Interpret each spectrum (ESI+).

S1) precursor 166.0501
very strong [over 60%]: m/z 166.050 [precursor]
medium [5 to 25%]: m/z 84.960,110.060 [C6H8NO+ (loss of C2O2)]
weak [up to 5%]: m/z 95.049 [C6H7O+ (loss of C2HNO2)],102.970,122.060 [C7H8NO+ (loss of CO2)],123.044 [C7H7O2+ (loss of HNCO)],125.986,138.055 [C7H8NO2+ (loss of CO)],141.055,151.026 [C7H5NO3+•]
Call: [M+H]+ of C8H7NO3, probably Coixol, COc1ccc2nc(O)oc2c1. Confidence 0.78. RT 2.6 min.
Chance of each structure for C8H7NO3 [M+H]+: Coixol, COc1ccc2nc(O)oc2c1, p=78% | 5-methoxy-3H-1,3-benzoxazol-2-one, COc1ccc2oc(=O)[nH]c2c1, p=5% | other, p=17%

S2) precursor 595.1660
very strong [over 60%]: m/z 353.065 [C19H13O7+],409.092,421.092,439.102,541.134 [C27H25O12+ (loss of 3 H2O)]
strong [25 to 60%]: m/z 209.081 [C11H13O4+],295.059 [C17H11O5+],325.070 [C18H13O6+],337.070 [C19H13O6+],341.065 [C18H13O7+],349.071,365.071 [C13H17O12+],367.081 [C20H15O7+],379.081,391.081,395.076,427.102 [C22H19O9+],440.106,457.113 [C23H21O10+],463.102 [C25H19O9+],523.123 [C27H23O11+ (loss of H8O4)],559.144 [C27H27O13+ (loss of 2 H2O)]
Call: The ion is C27H31O15+. A better scan would help confirm this. Confidence 0.98. RT 2.3 min.

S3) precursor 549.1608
very strong [over 60%]: m/z 379.081,495.128 [C26H23O10+ (loss of 3 H2O)],513.139 [C26H25O11+ (loss of 2 H2O)]
strong [25 to 60%]: m/z 295.060 [C17H11O5+],303.049 [C15H11O7+],307.059 [C18H11O5+],325.070 [C18H13O6+],337.070 [C19H13O6+],349.071,391.082,393.097,405.097 [C23H17O7+],409.092,423.108 [C23H19O8+],427.103 [C22H19O9+],433.091 [C24H17O8+],447.107 [C25H19O8+],451.102 [C24H19O9+ (loss of C2H10O4)],459.108 [C26H19O8+ (loss of H10O5)],469.113 [C24H21O10+ (loss of C2H8O3)],477.118 [C26H21O9+ (loss of H8O4)],496.131
Call: [M+H]+ of C26H28O13; probably Chrysin 6-C-arabinoside 8-C-glucoside, O=c1cc(-c2ccccc2)oc2c(C3OC(CO)C(O)C(O)C3O)c(O)c(C3OCC(O)C(O)C3O)c(O)c12 or a near isomer. Likely class: Flavonoids. Confidence 0.89. RT 2.7 min.

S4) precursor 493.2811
very strong [over 60%]: m/z 493.281 [precursor]
strong [25 to 60%]: m/z 155.118 [C8H15N2O+],265.086 [C17H13O3+]
medium [5 to 25%]: m/z 84.081 [C5H10N+],98.096 [C6H12N+],100.076 [C5H10NO+],112.112 [C7H14N+],119.049 [C8H7O+],120.057 [C8H8O+•],129.139 [C7H17N2+],181.050 [C9H9O4+],209.081 [C11H13O4+],212.176 [C11H22N3O+],214.191 [C11H24N3O+],223.059 [C9H9N3O4+•],229.202 [C11H25N4O+],251.070 [C16H11O3+],266.089,464.254 [C27H34N3O4+ (loss of CH3N)],476.255 [C28H34N3O4+ (loss of NH3)]
weak [up to 5%]: m/z 322.144 [C20H20NO3+],450.239 [C26H32N3O4+ (loss of C2H5N)]
Call: Tentatively O=C1C2c3cc(ccc3OC2c2ccc(O)cc2)C2CC(O)=NCCCN1CCCCNCCCN2 or a related isomer (C28H36N4O4, [M+H]+). Confidence 0.51. RT 2.4 min.
Chance of each structure for C28H36N4O4 [M+H]+: O=C1C2c3cc(ccc3OC2c2ccc(O)cc2)C2CC(O)=NCCCN1CCCCNCCCN2, p=35% | O=C1CC2NCCCNCCCCN(CCCN1)C(=O)C=Cc1ccc(O)c(c1)Oc1ccc2cc1, p=12% | O=C1CC2NCCCNCCCCN(CCCN1)C(=O)C1c3c(cccc32)OC1c1ccc(O)cc1, p=11% | O=C1CC2NCCCCNCCCN(CCCN1)C(=O)C1c3cc2ccc3OC1c1ccc(O)cc1, p=6% | other, p=36%

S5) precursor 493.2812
very strong [over 60%]: m/z 493.281 [precursor]
strong [25 to 60%]: m/z 265.086 [C17H13O3+]
medium [5 to 25%]: m/z 98.096 [C6H12N+],100.076 [C5H10NO+],112.112 [C7H14N+],119.049 [C8H7O+],120.057 [C8H8O+•],129.139 [C7H17N2+],155.118 [C8H15N2O+],212.176 [C11H22N3O+],214.191 [C11H24N3O+],229.202 [C11H25N4O+],251.070 [C16H11O3+],266.089,322.143 [C20H20NO3+],450.239 [C26H32N3O4+ (loss of C2H5N)],464.254 [C27H34N3O4+ (loss of CH3N)]
weak [up to 5%]: m/z 84.081 [C5H10N+],252.073,419.196 [C25H27N2O4+ (loss of C3H10N2)],465.258,476.254 [C28H34N3O4+ (loss of NH3)]
Call: Tentatively O=C1C2c3cc(ccc3OC2c2ccc(O)cc2)C2CC(O)=NCCCN1CCCCNCCCN2 or a related isomer (C28H36N4O4, [M+H]+). Likely class: 2-arylbenzofuran flavonoids. Confidence 0.52. RT 2.3 min.
Chance of each structure for C28H36N4O4 [M+H]+: O=C1C2c3cc(ccc3OC2c2ccc(O)cc2)C2CC(O)=NCCCN1CCCCNCCCN2, p=35% | O=C1CC2NCCCNCCCCN(CCCN1)C(=O)C=Cc1ccc(O)c(c1)Oc1ccc2cc1, p=12% | O=C1CC2NCCCNCCCCN(CCCN1)C(=O)C1c3c(cccc32)OC1c1ccc(O)cc1, p=11% | O=C1CC2NCCCCNCCCN(CCCN1)C(=O)C1c3cc2ccc3OC1c1ccc(O)cc1, p=6% | other, p=36%

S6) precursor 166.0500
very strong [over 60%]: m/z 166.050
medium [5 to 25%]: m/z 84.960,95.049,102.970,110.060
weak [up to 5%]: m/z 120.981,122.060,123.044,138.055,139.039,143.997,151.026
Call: The ion is C8H8NO3+. May be an in-source fragment. RT 2.3 min.

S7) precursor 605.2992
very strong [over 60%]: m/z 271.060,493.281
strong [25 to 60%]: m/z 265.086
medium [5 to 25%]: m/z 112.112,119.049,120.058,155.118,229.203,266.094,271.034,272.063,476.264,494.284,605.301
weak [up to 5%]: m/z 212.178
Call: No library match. No formula scored well. Fragments with one fitting formula: 155.118 C8H15N2O+, 112.112 C7H14N+. RT 2.4 min.

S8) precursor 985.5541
very strong [over 60%]: m/z 493.281
strong [25 to 60%]: m/z 494.284
medium [5 to 25%]: m/z 155.118 [C8H15N2O+],229.203 [C11H25N4O+],251.070 [C16H11O3+],265.085,464.255
weak [up to 5%]: m/z 98.096 [C6H12N+]
Call: Tentative composition C56H73N8O8+. Confidence 0.62. RT 2.3 min.

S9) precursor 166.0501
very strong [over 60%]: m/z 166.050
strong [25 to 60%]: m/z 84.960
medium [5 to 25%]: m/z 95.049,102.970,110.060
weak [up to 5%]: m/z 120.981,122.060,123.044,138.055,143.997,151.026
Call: Reads as calcium adduct ion (CaC2H12N3O3+). Confidence 0.59. RT 2.5 min.

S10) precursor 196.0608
very strong [over 60%]: m/z 150.055 [C8H8NO2+ (loss of CH2O2)],178.050 [C9H8NO3+ (loss of H2O)]
strong [25 to 60%]: m/z 140.071 [C7H10NO2+ (loss of C2O2)],196.061 [precursor]
medium [5 to 25%]: m/z 113.964,122.060 [C7H8NO+ (loss of C2H2O3)],123.044 [C7H7O2+ (loss of C2H3NO2)],137.047 [C7H7NO2+•],139.063,151.058,179.053
weak [up to 5%]: m/z 95.049 [C6H7O+],179.107
Call: Tentatively 2-Hydroxy-7-methoxy-2H-1,4-benzoxazin-3(4H)-one, COc1ccc2c(c1)OC(O)C(=O)N2 (C9H9NO4, [M+H]+). Confidence 0.53. RT 2.6 min.
Chance of each structure for C9H9NO4 [M+H]+: 2-Hydroxy-7-methoxy-2H-1,4-benzoxazin-3(4H)-one, COc1ccc2c(c1)OC(O)C(=O)N2, p=53% | other, p=47%

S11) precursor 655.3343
very strong [over 60%]: m/z 265.086 [C17H13O3+],655.333 [precursor]
medium [5 to 25%]: m/z 84.081 [C5H10N+],98.098,119.049 [C8H7O+],120.057 [C8H8O+•],153.102 [C8H13N2O+],155.118 [C8H15N2O+],184.146,266.089,419.198 [C25H27N2O4+],448.232 [C24H34NO7+],462.239 [C27H32N3O4+],493.283,517.282,535.291,601.302 [C34H41N4O6+ (loss of 3 H2O)],612.292 [C32H42N3O9+ (loss of C2H5N)],613.296,619.312 [C34H43N4O7+ (loss of 2 H2O)],620.317,637.326 [C34H45N4O8+ (loss of H2O)]
Call: Tentative composition C34H47N4O9+. Confidence 0.56. RT 2.3 min.

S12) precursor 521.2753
very strong [over 60%]: m/z 265.086 [C17H13O3+],521.276 [precursor]
strong [25 to 60%]: m/z 119.049 [C8H7O+],155.118 [C8H15N2O+],239.187 [C12H23N4O+],257.197 [C12H25N4O2+]
medium [5 to 25%]: m/z 85.076 [C4H9N2+],120.057 [C8H8O+•],157.134 [C8H17N2O+],229.202 [C11H25N4O+],266.089,419.197 [C25H27N2O4+],493.280 [C28H37N4O4+ (loss of CO)],504.251 [C29H34N3O5+ (loss of NH3)]
weak [up to 5%]: m/z 91.054 [C7H7+],156.122,258.200,348.122,503.265 [C29H35N4O4+ (loss of H2O)]
Call: Tentative composition C29H37N4O5+. Confidence 0.63. RT 2.4 min.

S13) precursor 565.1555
very strong [over 60%]: m/z 121.028 [C7H5O2+],166.050,379.081
strong [25 to 60%]: m/z 89.061 [C4H9O2+],133.086 [C6H13O3+],163.039 [C9H7O3+],295.065,307.064,325.071 [C18H13O6+],337.071 [C19H13O6+],341.066 [C18H13O7+],349.070,359.077 [C18H15O8+],377.095,391.088 [C15H19O12+],397.100 [C14H21O13+],403.083 [C23H15O7+],409.100,427.103 [C22H19O9+],511.132
medium [5 to 25%]: m/z 151.041,529.143
Call: The ion is C26H29O14+. Likely class: Flavonoids. A better scan would help confirm this. Confidence 0.98. RT 2.3 min.

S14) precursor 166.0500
very strong [over 60%]: m/z 166.050 [precursor]
medium [5 to 25%]: m/z 84.960,95.049 [C6H7O+ (loss of C2HNO2)],110.060 [C6H8NO+ (loss of C2O2)],122.060 [C7H8NO+ (loss of CO2)],123.044 [C7H7O2+ (loss of HNCO)]
weak [up to 5%]: m/z 102.970,125.986,138.055 [C7H8NO2+ (loss of CO)],141.055,151.026 [C7H5NO3+•]
Call: The ion is C8H8NO3+. May be an in-source fragment. Confidence 0.95. RT 2.4 min.

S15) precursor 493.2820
very strong [over 60%]: m/z 493.281 [precursor]
strong [25 to 60%]: m/z 155.118 [C8H15N2O+],265.086 [C17H13O3+]
medium [5 to 25%]: m/z 84.081 [C5H10N+],98.096 [C6H12N+],100.076 [C5H10NO+],112.112 [C7H14N+],119.049 [C8H7O+],120.057 [C8H8O+•],129.139 [C7H17N2+],214.192 [C11H24N3O+],229.202 [C11H25N4O+],251.070 [C16H11O3+],266.089,322.143 [C20H20NO3+],464.254 [C27H34N3O4+ (loss of CH3N)],476.254 [C28H34N3O4+ (loss of NH3)]
weak [up to 5%]: m/z 133.101 [C10H13+],212.176 [C11H22N3O+],253.086 [C16H13O3+],419.197 [C25H27N2O4+ (loss of C3H10N2)],450.238 [C26H32N3O4+ (loss of C2H5N)]
Call: Tentatively O=C1C2c3cc(ccc3OC2c2ccc(O)cc2)C2CC(O)=NCCCN1CCCCNCCCN2 or a related isomer (C28H36N4O4, [M+H]+). Likely class: 2-arylbenzofuran flavonoids. Confidence 0.51. RT 2.6 min.
Chance of each structure for C28H36N4O4 [M+H]+: O=C1C2c3cc(ccc3OC2c2ccc(O)cc2)C2CC(O)=NCCCN1CCCCNCCCN2, p=35% | O=C1CC2NCCCNCCCCN(CCCN1)C(=O)C=Cc1ccc(O)c(c1)Oc1ccc2cc1, p=12% | O=C1CC2NCCCNCCCCN(CCCN1)C(=O)C1c3c(cccc32)OC1c1ccc(O)cc1, p=11% | O=C1CC2NCCCCNCCCN(CCCN1)C(=O)C1c3cc2ccc3OC1c1ccc(O)cc1, p=6% | other, p=36%

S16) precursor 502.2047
very strong [over 60%]: m/z 502.205 [precursor]
strong [25 to 60%]: m/z 232.071 [C11H13NaO4+•]
medium [5 to 25%]: m/z 137.060 [C8H9O2+],175.076 [C11H11O2+],233.077,251.108 [C17H15O2+],262.105 [C12H17NNaO4+],292.115 [C13H19NNaO5+],311.128 [C19H19O4+]
weak [up to 5%]: m/z 86.097 [C5H12N+],140.070,161.062,163.041,217.051,232.049,248.093 [C13H14NO4+],279.101
Call: C24H33NNaO9+; most likely C24H33NO9 as [M+Na]+. No structure assigned. Confidence 0.74. RT 2.5 min.
Chance of each structure for C24H33NO9 [M+Na]+: COc1cc(C(NCCO)C(CO)Oc2c(OC)cc(C=CCO)cc2OC)cc(OC)c1O (in silico), p=20% | other, p=80%

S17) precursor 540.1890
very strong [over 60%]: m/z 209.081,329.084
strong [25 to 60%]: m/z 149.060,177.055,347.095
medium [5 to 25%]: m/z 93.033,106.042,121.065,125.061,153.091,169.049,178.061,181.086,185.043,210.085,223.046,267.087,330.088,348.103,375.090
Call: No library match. No formula scored well. Fragments with one fitting formula: 121.065 C8H9O+, 93.033 C6H5O+. RT 2.4 min.

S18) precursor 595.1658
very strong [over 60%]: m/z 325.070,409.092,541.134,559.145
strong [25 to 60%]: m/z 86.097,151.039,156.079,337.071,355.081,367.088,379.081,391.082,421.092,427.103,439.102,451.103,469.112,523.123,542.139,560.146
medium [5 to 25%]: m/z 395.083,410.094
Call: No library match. No formula scored well. Mass differences fit 2 H2O to 559.145, 3 H2O to 541.134. RT 2.6 min.

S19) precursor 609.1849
very strong [over 60%]: m/z 303.049 [C15H11O7+]
strong [25 to 60%]: m/z 118.086,151.039 [C8H7O3+],295.064,299.055 [C16H11O6+],323.060,325.070 [C18H13O6+],329.065 [C17H13O7+],337.076 [C12H17O11+],343.087 [C11H19O12+],349.076 [C13H17O11+],353.072 [C12H17O12+],367.081 [C20H15O7+],379.081,395.075,397.101,409.102,411.110,413.088 [C21H17O9+],439.102,557.131 [C27H25O13+ (loss of CH8O2)]
medium [5 to 25%]: m/z 313.074
Call: C28H33O15+; most likely C28H32O15 as [M+H]+. No structure assigned. A better scan would help confirm this. Confidence 0.88. RT 2.6 min.

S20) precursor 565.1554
very strong [over 60%]: m/z 325.070 [C18H13O6+],379.081,391.081,409.092,427.103 [C22H19O9+]
strong [25 to 60%]: m/z 295.059 [C17H11O5+],307.059 [C18H11O5+],337.070 [C19H13O6+],349.071,380.085,397.092 [C21H17O8+],481.113 [C25H21O10+ (loss of CH8O4)],511.123 [C26H23O11+ (loss of 3 H2O)],529.134 [C26H25O12+ (loss of 2 H2O)]
medium [5 to 25%]: m/z 351.086 [C20H15O6+],361.070,403.081 [C23H15O7+],410.095,428.106,433.092 [C24H17O8+],493.112 [C26H21O10+ (loss of H8O4)],499.123 [C25H23O11+ (loss of CH6O3)]
Call: The ion is C26H29O14+. Likely class: Flavonoids. Confidence 1.00. RT 2.2 min.

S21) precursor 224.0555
very strong [over 60%]: m/z 224.056 [precursor]
strong [25 to 60%]: m/z 137.047 [C7H7NO2+•],138.055 [C7H8NO2+ (loss of C3H2O3)],179.058 [C9H9NO3+•],196.060 [C9H10NO4+ (loss of CO)]
medium [5 to 25%]: m/z 110.036 [C6H6O2+•],113.964,123.044 [C7H7O2+],125.060 [C7H9O2+ (loss of C3HNO3)],141.959,153.044,155.073,155.977,159.969,162.008,164.036,165.044,166.014 [C7H4NO4+ (loss of C3H6O)],177.957,180.030 [C8H6NO4+ (loss of C2H4O)],181.037 [C8H7NO4+•],200.973
Call: Tentative composition C10H10NO5+. Confidence 0.81. RT 2.3 min.

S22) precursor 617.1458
very strong [over 60%]: m/z 617.148 [precursor]
medium [5 to 25%]: m/z 207.068,213.041,331.099 [C12H20NaO9+],351.054 [C10H16NaO12+],453.086 [C14H22NaO15+],599.137 [C27H28NaO14+ (loss of H2O)]
weak [up to 5%]: m/z 147.045,152.064,166.052,231.048 [C7H12NaO7+],257.048,308.032,332.107,378.882,397.283,407.273,455.093,469.113,471.097,497.112,503.276
Call: Tentatively kaempferol-3-O-rutinoside, CC1OC(OCC2OC(Oc3c(-c4ccc(O)cc4)oc4cc(O)cc(O)c4c3=O)C(O)C(O)C2O)C(O)C(O)C1O or a related isomer (C27H30O15, [M+Na]+). Likely class: Flavonoids. A better scan would help confirm this. Confidence 0.55. RT 2.6 min.
Chance of each structure for C27H30O15 [M+Na]+: kaempferol-3-O-rutinoside, CC1OC(OCC2OC(Oc3c(-c4ccc(O)cc4)oc4cc(O)cc(O)c4c3=O)C(O)C(O)C2O)C(O)C(O)C1O, p=31% | CC1OC(OC2C(Oc3c(-c4ccc(O)c(O)c4)oc4cccc(O)c4c3=O)OC(CO)C(O)C2O)C(O)C(O)C1O, p=6% | Datiscetin-3-O-rutinoside, CC1OC(OCC2OC(Oc3c(-c4ccccc4O)oc4cc(O)cc(O)c4c3=O)C(O)C(O)C2O)C(O)C(O)C1O, p=4% | CC1OC(OCC2OC(Oc3c(-c4ccc(O)c(O)c4)oc4cccc(O)c4c3=O)C(O)C(O)C2O)C(O)C(O)C1O, p=3% | Kaempferol-7-O-neohesperidoside, CC1OC(OC2C(Oc3c(-c4ccc(O)cc4)oc4cc(O)cc(O)c4c3=O)OC(CO)C(O)C2O)C(O)C(O)C1O, p=3% | other, p=53%

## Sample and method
Organism: Zea mays
Acquired on: Q-Exactive
Study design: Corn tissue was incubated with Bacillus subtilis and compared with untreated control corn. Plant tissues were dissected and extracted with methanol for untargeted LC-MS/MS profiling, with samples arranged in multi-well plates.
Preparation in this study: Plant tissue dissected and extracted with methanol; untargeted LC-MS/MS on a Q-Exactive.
Extract: methanol
Treatment: untreated control
Material: corn plant tissue
Title: Corn-Bacillus Interaction V
MassIVE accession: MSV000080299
